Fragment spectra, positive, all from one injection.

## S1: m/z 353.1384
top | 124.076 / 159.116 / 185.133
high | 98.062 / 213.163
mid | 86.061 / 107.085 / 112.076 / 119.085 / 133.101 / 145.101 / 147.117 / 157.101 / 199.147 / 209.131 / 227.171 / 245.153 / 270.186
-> Fragments with one fitting formula: 159.116 C12H15+, 157.101 C12H13+, 147.117 C11H15+, 145.101 C11H13+, 133.101 C10H13+, 124.076 C7H10NO+, 119.085 C9H11+, 112.076 C6H10NO+, 107.085 C8H11+, 86.061 C4H8NO+. Formula: undetermined. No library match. Elutes at 1.6 min.

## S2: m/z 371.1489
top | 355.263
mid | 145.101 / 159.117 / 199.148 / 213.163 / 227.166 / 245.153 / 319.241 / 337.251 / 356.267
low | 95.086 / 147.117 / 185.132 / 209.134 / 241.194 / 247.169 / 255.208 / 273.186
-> Best ion formula, uncertain: C21H23O6+. Some main peaks are unassigned, so the spectrum may be mixed. Elutes at 1.6 min.

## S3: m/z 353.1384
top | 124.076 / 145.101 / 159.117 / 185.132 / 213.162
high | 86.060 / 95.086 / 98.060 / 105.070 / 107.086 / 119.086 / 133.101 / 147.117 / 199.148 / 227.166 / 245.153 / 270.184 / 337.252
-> Fragments with one fitting formula: 159.117 C12H15+, 147.117 C11H15+, 145.101 C11H13+, 133.101 C10H13+, 124.076 C7H10NO+, 119.086 C9H11+, 107.086 C8H11+, 105.070 C8H9+, 95.086 C7H11+, 86.060 C4H8NO+. Formula: undetermined. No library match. Elutes at 1.7 min.

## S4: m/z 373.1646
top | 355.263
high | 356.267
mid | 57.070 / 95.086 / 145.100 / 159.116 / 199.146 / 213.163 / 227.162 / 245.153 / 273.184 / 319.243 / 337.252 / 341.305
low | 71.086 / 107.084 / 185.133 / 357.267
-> Best ion formula, uncertain: C19H26NaO6+. Some main peaks are unassigned, so the spectrum may be mixed. Elutes at 1.7 min.

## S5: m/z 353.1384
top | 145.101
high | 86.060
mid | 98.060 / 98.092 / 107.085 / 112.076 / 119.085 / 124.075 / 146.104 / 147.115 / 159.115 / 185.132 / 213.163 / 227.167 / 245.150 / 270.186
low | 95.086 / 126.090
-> Fragments with one fitting formula: 145.101 C11H13+, 119.085 C9H11+, 112.076 C6H10NO+, 107.085 C8H11+, 86.060 C4H8NO+. Formula: undetermined. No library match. Elutes at 1.7 min.

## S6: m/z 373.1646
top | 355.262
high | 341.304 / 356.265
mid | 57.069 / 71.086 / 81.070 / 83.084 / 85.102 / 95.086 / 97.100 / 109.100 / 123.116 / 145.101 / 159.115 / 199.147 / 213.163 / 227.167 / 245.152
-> Fragments with one fitting formula: 145.101 C11H13+, 123.116 C9H15+, 95.086 C7H11+, 85.102 C6H13+, 81.070 C6H9+, 71.086 C5H11+, 57.069 C4H9+. Formula: undetermined. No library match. Elutes at 1.8 min.

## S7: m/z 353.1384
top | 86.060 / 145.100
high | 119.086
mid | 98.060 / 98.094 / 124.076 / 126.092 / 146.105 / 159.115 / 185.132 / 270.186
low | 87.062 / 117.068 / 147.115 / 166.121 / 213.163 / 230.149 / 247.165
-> Fragments with one fitting formula: 145.100 C11H13+, 126.092 C7H12NO+, 124.076 C7H10NO+, 119.086 C9H11+, 86.060 C4H8NO+. Formula: undetermined. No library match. Elutes at 1.8 min.

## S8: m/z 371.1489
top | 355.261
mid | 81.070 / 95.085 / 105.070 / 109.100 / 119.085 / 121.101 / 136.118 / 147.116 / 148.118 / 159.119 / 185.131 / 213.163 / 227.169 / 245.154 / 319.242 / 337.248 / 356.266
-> Best ion formula, uncertain: C21H23O6+. Some main peaks are unassigned, so the spectrum may be mixed. Elutes at 1.8 min.

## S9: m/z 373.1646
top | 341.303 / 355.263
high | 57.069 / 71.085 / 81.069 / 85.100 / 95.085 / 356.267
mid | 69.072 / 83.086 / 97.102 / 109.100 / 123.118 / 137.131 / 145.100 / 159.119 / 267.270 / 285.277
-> Fragments with one fitting formula: 145.100 C11H13+, 109.100 C8H13+, 97.102 C7H13+, 95.085 C7H11+, 85.100 C6H13+, 81.069 C6H9+, 71.085 C5H11+, 57.069 C4H9+. Formula: undetermined. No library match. Elutes at 1.8 min.

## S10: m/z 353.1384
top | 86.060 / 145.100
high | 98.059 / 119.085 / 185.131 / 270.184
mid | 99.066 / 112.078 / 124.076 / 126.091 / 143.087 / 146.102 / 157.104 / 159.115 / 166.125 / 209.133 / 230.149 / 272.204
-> Fragments with one fitting formula: 145.100 C11H13+, 119.085 C9H11+, 86.060 C4H8NO+. Formula: undetermined. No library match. Elutes at 1.9 min.

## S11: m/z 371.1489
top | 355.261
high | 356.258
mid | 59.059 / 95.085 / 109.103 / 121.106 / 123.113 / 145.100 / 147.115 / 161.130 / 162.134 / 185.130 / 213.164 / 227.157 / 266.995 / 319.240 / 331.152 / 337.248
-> Fragments with one fitting formula: 145.100 C11H13+, 95.085 C7H11+. Formula: undetermined. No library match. Elutes at 1.9 min.

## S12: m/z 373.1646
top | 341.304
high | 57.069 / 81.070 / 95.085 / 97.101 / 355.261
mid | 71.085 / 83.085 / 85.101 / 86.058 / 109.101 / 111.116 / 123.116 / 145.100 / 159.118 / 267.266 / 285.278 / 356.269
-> Fragments with one fitting formula: 145.100 C11H13+, 111.116 C8H15+, 109.101 C8H13+, 97.101 C7H13+, 95.085 C7H11+, 85.101 C6H13+, 83.085 C6H11+, 81.070 C6H9+, 71.085 C5H11+, 57.069 C4H9+. Formula: undetermined. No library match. Elutes at 1.9 min.

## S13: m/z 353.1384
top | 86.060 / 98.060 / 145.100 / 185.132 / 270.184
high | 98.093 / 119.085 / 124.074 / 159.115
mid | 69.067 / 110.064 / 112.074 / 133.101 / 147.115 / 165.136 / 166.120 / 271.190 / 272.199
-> Fragments with one fitting formula: 145.100 C11H13+, 133.101 C10H13+, 119.085 C9H11+, 86.060 C4H8NO+. Formula: undetermined. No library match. Elutes at 1.9 min.

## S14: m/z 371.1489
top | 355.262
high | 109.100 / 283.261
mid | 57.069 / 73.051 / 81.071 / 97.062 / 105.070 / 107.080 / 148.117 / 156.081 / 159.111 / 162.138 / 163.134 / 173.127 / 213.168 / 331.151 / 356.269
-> Fragments with one fitting formula: 156.081 C11H10N+, 107.080 C3H11N2O2+, 105.070 C8H9+, 57.069 C4H9+. Formula: undetermined. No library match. Elutes at 1.9 min.

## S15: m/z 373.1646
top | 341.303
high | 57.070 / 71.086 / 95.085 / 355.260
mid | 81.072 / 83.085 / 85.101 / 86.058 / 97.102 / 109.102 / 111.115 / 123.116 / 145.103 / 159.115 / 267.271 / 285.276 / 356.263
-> Fragments with one fitting formula: 109.102 C8H13+, 97.102 C7H13+, 95.085 C7H11+, 85.101 C6H13+, 83.085 C6H11+, 71.086 C5H11+, 57.070 C4H9+. Formula: undetermined. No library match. Elutes at 2.0 min.

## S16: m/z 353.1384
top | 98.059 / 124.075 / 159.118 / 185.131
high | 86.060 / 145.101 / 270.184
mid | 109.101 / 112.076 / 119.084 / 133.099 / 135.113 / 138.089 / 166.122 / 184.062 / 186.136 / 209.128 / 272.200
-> Fragments with one fitting formula: 145.101 C11H13+, 109.101 C8H13+, 86.060 C4H8NO+. Formula: undetermined. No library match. Elutes at 2.0 min.

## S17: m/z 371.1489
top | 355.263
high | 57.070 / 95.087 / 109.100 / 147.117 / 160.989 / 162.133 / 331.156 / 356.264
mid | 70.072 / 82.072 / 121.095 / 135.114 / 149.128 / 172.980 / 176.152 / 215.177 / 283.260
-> Fragments with one fitting formula: 149.128 C6H17N2O2+, 147.117 C11H15+, 109.100 C8H13+, 57.070 C4H9+. Formula: undetermined. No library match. Elutes at 2.0 min.

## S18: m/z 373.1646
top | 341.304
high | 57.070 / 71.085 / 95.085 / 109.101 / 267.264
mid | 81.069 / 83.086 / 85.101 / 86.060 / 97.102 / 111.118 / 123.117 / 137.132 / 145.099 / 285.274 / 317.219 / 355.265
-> Fragments with one fitting formula: 137.132 C10H17+, 123.117 C9H15+, 109.101 C8H13+, 95.085 C7H11+, 86.060 C4H8NO+, 85.101 C6H13+, 83.086 C6H11+, 81.069 C6H9+, 71.085 C5H11+, 57.070 C4H9+. Formula: undetermined. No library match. Elutes at 2.0 min.

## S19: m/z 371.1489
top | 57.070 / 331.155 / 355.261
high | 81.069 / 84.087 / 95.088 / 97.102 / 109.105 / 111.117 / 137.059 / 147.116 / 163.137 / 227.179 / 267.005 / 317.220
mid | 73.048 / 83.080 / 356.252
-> Best ion formula, uncertain: C21H23O6+. Some main peaks are unassigned, so the spectrum may be mixed. Elutes at 2.1 min.

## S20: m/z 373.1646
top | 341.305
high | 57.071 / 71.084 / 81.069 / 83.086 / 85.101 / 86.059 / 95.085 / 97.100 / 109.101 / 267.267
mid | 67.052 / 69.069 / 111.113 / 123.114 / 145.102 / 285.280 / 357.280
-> Fragments with one fitting formula: 109.101 C8H13+, 97.100 C7H13+, 95.085 C7H11+, 86.059 C4H8NO+, 85.101 C6H13+, 83.086 C6H11+, 81.069 C6H9+, 71.084 C5H11+, 69.069 C5H9+. Formula: undetermined. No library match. Elutes at 2.1 min.

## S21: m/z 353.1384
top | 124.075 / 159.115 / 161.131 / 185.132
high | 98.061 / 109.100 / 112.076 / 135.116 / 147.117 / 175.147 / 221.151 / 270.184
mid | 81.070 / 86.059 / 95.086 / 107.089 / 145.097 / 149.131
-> Fragments with one fitting formula: 147.117 C11H15+, 135.116 C10H15+, 112.076 C6H10NO+, 98.061 C5H8NO+, 95.086 C7H11+, 86.059 C4H8NO+, 81.070 C6H9+. Formula: undetermined. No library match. Elutes at 2.1 min.

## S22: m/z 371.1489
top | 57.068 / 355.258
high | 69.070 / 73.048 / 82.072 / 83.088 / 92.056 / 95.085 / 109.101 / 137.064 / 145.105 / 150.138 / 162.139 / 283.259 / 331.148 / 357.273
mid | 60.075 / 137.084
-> Fragments with one fitting formula: 109.101 C8H13+, 95.085 C7H11+, 69.070 C5H9+. Formula: undetermined. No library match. Elutes at 2.1 min.

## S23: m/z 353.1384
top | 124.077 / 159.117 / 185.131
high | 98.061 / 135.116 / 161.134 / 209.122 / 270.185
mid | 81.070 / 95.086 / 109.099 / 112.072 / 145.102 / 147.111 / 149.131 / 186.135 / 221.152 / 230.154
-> Fragments with one fitting formula: 159.117 C12H15+, 135.116 C10H15+, 95.086 C7H11+, 81.070 C6H9+. Formula: undetermined. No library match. Elutes at 2.1 min.

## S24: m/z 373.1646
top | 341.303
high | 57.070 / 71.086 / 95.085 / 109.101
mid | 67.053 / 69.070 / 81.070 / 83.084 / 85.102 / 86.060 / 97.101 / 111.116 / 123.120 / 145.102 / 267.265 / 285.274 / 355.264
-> Fragments with one fitting formula: 111.116 C8H15+, 109.101 C8H13+, 97.101 C7H13+, 95.085 C7H11+, 86.060 C4H8NO+, 85.102 C6H13+, 83.084 C6H11+, 81.070 C6H9+, 71.086 C5H11+, 69.070 C5H9+, 67.053 C5H7+, 57.070 C4H9+. Formula: undetermined. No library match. Elutes at 2.2 min.

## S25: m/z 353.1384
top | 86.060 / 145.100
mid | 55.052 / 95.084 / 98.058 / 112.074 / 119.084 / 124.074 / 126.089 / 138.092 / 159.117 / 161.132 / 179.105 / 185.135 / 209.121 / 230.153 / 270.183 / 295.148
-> Fragments with one fitting formula: 159.117 C12H15+, 138.092 C8H12NO+, 86.060 C4H8NO+. Formula: undetermined. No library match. Elutes at 2.2 min.

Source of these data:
Organism or sample type: Homo sapiens
Instrument: 6520 Quadrupole Time-of-Flight LC/MS
Preparation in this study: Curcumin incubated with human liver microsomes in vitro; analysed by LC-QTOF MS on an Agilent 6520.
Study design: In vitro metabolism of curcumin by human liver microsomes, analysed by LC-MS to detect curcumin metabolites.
Setting: in vitro incubation
Material: human liver microsomes
Treatment: curcumin
Data set: curcumin metabolite by human liver microsomes in vitro
Accession: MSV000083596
